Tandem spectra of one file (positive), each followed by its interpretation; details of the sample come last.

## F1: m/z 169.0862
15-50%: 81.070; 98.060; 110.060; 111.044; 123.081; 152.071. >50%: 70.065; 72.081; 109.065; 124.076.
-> Mass differences fit CH2O2 to 123.081, C2H4O2 to 109.065. Fragments with one fitting formula: 124.076 C7H10NO+, 123.081 C8H11O+, 111.044 C6H7O2+, 110.060 C6H8NO+, 109.065 C7H9O+, 98.060 C5H8NO+, 81.070 C6H9+. tR 46 s.

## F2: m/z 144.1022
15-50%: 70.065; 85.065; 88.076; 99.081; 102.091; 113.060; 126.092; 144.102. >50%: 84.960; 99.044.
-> Ion formula C7H14NO2+; adduct and structure open. tR 46 s.
Peaks: 70.065: C4H8N+ | 85.065: C5H9O+ | 88.076: C4H10NO+ | 99.044: C5H7O2+ | 99.081: C6H11O+ | 102.091: C5H12NO+ | 113.060: C6H9O2+ | 126.092: C7H12NO+ | 144.102: C7H14NO2+ precursor

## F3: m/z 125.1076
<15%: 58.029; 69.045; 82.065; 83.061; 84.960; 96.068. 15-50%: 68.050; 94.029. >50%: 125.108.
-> Best ion formula, uncertain: C7H13N2+. A better scan would help confirm this. tR 50 s.

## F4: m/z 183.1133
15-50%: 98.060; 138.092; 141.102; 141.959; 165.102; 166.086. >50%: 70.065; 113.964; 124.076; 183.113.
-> Best ion formula, uncertain: C9H15N2O2+. A better scan would help confirm this. tR 48 s.
Peaks: 70.065: C4H8N+ | 98.060: C5H8NO+ | 124.076: C7H10NO+ | 138.092: C8H12NO+ | 141.102: C7H13N2O+ | 165.102: C9H13N2O+ | 166.086: C9H12NO2+ | 183.113: C9H15N2O2+ precursor

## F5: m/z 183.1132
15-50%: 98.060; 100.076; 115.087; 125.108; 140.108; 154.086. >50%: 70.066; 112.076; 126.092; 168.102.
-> Best ion formula, uncertain: C9H15N2O2+. tR 49 s.
Peaks: 70.066: C4H8N+ | 98.060: C5H8NO+ | 100.076: C5H10NO+ | 112.076: C6H10NO+ | 115.087: C5H11N2O+ | 125.108: C7H13N2+ | 126.092: C7H12NO+ | 140.108: C8H14NO+ | 154.086: C8H12NO2+

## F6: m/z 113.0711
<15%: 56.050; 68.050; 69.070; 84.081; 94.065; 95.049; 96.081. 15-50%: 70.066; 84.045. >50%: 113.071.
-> C5H9N2O+; most likely C5H8N2O as [M+H]+. No structure assigned. tR 44 s.
Ranked candidates for C5H8N2O [M+H]+: 4-methyl-5,6-dihydro-1H-pyrimidin-2-one, CC1=NC(=O)NCC1: 0.23 | other: 0.77
Peaks: 56.050: C3H6N+ | 68.050: C4H6N+ | 70.066: C4H8N+ | 84.045: C4H6NO+ | 113.071: C5H9N2O+ precursor

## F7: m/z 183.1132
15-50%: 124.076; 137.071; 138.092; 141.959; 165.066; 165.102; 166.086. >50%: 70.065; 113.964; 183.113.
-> Best ion formula, uncertain: C9H15N2O2+. A better scan would help confirm this. tR 43 s.
Peaks: 70.065: C4H8N+ | 124.076: C7H10NO+ | 137.071: C7H9N2O+ | 138.092: C8H12NO+ | 165.102: C9H13N2O+ | 166.086: C9H12NO2+ | 183.113: C9H15N2O2+ precursor

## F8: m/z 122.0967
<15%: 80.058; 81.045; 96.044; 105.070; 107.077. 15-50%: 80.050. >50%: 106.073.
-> C8H12N+; most likely C8H11N as [M+H]+. No structure assigned. Much of the strong signal is not assigned to this ion. tR 42 s.

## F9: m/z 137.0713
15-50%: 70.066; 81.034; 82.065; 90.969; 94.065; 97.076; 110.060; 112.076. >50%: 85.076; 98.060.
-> Best ion formula, uncertain: C7H9N2O+. tR 36 s.
Peaks: 70.066: C4H8N+ | 81.034: C5H5O+ | 82.065: C5H8N+ | 94.065: C6H8N+ | 98.060: C5H8NO+ | 110.060: C6H8NO+

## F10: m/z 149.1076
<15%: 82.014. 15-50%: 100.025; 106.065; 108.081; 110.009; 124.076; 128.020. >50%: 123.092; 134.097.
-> Ion formula C9H13N2+; adduct and structure open. tR 40 s.

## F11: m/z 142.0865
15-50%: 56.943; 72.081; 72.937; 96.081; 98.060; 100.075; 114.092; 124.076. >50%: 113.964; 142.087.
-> C7H12NO2+; most likely C7H11NO2 as [M+H]+. No structure assigned. tR 42 s.

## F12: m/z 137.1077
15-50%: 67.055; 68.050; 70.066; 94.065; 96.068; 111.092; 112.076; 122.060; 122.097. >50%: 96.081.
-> Best ion formula, uncertain: C8H13N2+. tR 45 s.
Peaks: 67.055: C5H7+ | 68.050: C4H6N+ | 70.066: C4H8N+ | 94.065: C6H8N+ | 96.081: C6H10N+ | 111.092: C6H11N2+

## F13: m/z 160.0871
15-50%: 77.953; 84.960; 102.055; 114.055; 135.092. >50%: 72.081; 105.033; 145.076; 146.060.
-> Ion formula C9H10N3+; adduct and structure open. A better scan would help confirm this. Much of the strong signal is not assigned to this ion. tR 43 s.

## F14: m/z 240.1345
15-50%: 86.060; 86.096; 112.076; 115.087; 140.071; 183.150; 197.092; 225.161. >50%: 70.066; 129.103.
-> C11H18N3O3+; most likely C11H17N3O3 as [M+H]+. No structure assigned. A better scan would help confirm this. tR 37 s.
Peaks: 70.066: C4H8N+ | 86.060: C4H8NO+ | 86.096: C5H12N+ | 112.076: C6H10NO+ | 115.087: C5H11N2O+ | 129.103: C6H13N2O+ | 140.071: C7H10NO2+ | 197.092: C9H13N2O3+

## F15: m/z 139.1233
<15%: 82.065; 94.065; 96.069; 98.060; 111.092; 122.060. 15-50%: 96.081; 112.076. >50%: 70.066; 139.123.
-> Best ion formula, uncertain: C8H15N2+. tR 49 s.
Peaks: 70.066: C4H8N+ | 82.065: C5H8N+ | 94.065: C6H8N+ | 96.081: C6H10N+ | 111.092: C6H11N2+ | 139.123: C8H15N2+ precursor

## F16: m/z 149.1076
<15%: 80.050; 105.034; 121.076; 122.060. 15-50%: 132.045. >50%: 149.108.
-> Best ion formula, uncertain: C9H13N2+. tR 37 s.

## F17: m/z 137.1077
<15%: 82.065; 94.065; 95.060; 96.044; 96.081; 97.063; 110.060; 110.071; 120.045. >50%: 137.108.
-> Best ion formula, uncertain: C8H13N2+. tR 38 s.

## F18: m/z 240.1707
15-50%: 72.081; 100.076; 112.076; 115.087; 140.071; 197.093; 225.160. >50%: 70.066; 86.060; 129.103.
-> Best ion formula, uncertain: C12H22N3O2+. tR 38 s.
Peaks: 70.066: C4H8N+ | 72.081: C4H10N+ | 86.060: C4H8NO+ | 100.076: C5H10NO+ | 112.076: C6H10NO+ | 115.087: C5H11N2O+ | 129.103: C6H13N2O+ | 140.071: C7H10NO2+

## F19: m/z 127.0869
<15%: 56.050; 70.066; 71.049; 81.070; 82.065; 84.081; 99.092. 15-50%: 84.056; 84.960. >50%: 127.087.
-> Ion formula C6H11N2O+; adduct and structure open. May be an in-source fragment. tR 44 s.

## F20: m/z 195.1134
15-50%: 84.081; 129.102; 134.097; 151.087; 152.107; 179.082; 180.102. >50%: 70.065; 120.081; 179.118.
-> Best ion formula, uncertain: C10H15N2O2+. tR 47 s.
Peaks: 70.065: C4H8N+ | 84.081: C5H10N+ | 120.081: C8H10N+ | 129.102: C6H13N2O+ | 134.097: C9H12N+ | 151.087: C8H11N2O+ | 152.107: C9H14NO+ | 179.082: C9H11N2O2+

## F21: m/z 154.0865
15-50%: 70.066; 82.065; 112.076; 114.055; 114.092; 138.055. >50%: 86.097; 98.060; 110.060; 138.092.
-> Best ion formula, uncertain: C8H12NO2+. tR 44 s.
Peaks: 70.066: C4H8N+ | 82.065: C5H8N+ | 98.060: C5H8NO+ | 110.060: C6H8NO+ | 112.076: C6H10NO+ | 114.055: C5H8NO2+ | 138.055: C7H8NO2+

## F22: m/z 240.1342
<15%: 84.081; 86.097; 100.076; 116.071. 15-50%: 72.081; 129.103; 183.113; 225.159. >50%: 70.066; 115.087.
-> C11H18N3O3+; most likely C11H17N3O3 as [M+H]+. No structure assigned. A better scan would help confirm this. tR 48 s.
Ranked candidates for C11H17N3O3 [M+H]+: O=C1CCC(C(=O)NCC(=O)N2CCCC2)N1: 0.19 | other: 0.81
Peaks: 70.066: C4H8N+ | 72.081: C4H10N+ | 84.081: C5H10N+ | 86.097: C5H12N+ | 100.076: C5H10NO+ | 115.087: C5H11N2O+ | 116.071: C5H10NO2+ | 129.103: C6H13N2O+ | 183.113: C9H15N2O2+

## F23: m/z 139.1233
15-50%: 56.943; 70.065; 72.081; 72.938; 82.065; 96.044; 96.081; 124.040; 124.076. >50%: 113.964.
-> Best ion formula, uncertain: C8H15N2+. A better scan would help confirm this. Much of the strong signal is not assigned to this ion. tR 47 s.

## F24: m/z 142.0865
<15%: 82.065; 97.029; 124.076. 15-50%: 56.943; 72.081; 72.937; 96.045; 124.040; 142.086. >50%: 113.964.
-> C7H12NO2+; most likely C7H11NO2 as [M+H]+. No structure assigned. tR 48 s.

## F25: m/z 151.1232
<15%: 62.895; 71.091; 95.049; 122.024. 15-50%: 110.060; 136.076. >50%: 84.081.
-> Best ion formula, uncertain: C9H15N2+. tR 45 s.
Peaks: 84.081: C5H10N+

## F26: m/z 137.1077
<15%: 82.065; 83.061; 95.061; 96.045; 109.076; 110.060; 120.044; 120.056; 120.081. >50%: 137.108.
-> Best ion formula, uncertain: C8H13N2+. tR 37 s.
Peaks: 82.065: C5H8N+ | 83.061: C4H7N2+ | 95.061: C5H7N2+ | 109.076: C6H9N2+ | 120.081: C8H10N+ | 137.108: C8H13N2+ precursor

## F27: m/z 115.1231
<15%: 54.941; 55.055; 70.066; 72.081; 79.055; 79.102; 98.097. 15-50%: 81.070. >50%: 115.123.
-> C6H15N2+; most likely C6H14N2 as [M+H]+. No structure assigned. tR 42 s.

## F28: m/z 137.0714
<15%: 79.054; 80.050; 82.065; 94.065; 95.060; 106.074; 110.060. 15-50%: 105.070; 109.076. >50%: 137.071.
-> Ion formula C7H9N2O+; adduct and structure open. tR 50 s.
Peaks: 80.050: C5H6N+ | 82.065: C5H8N+ | 94.065: C6H8N+ | 95.060: C5H7N2+ | 109.076: C6H9N2+ | 110.060: C6H8NO+ | 137.071: C7H9N2O+ precursor

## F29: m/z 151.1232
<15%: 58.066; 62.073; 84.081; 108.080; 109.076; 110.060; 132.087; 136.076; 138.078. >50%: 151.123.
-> Best ion formula, uncertain: C9H15N2+. tR 45 s.
Ranked candidates for C9H14N2 [M+H]+: 6-iminonona-1,4,7-trien-4-amine, C=CCC(N)=CC(=N)C=CC: 0.16 | 1-cyclopropyl-2,3-dimethylidenepiperazine, C=C1NCCN(C2CC2)C1=C: 0.09 | other: 0.75
Peaks: 58.066: C3H8N+ | 84.081: C5H10N+ | 108.080: C7H10N+ | 109.076: C6H9N2+ | 151.123: C9H15N2+ precursor

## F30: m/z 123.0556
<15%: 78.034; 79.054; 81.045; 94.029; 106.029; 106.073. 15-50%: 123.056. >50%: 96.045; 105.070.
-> C6H7N2O+; most likely C6H6N2O as [M+H]+. No structure assigned. tR 44 s.

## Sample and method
Sample origin: Homo sapiens
Acquired on: Q Exactive
Study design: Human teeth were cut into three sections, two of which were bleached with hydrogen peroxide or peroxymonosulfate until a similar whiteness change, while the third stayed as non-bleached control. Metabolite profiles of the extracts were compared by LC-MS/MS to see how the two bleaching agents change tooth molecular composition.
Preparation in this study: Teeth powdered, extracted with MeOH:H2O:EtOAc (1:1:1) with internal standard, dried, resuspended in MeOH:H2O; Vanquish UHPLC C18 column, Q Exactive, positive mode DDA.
Material: tooth crown (enamel and dentin)
Method: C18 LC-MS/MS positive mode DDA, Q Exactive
Treatment: hydrogen peroxide bleaching
Title: phase 3 300 human teeth samples
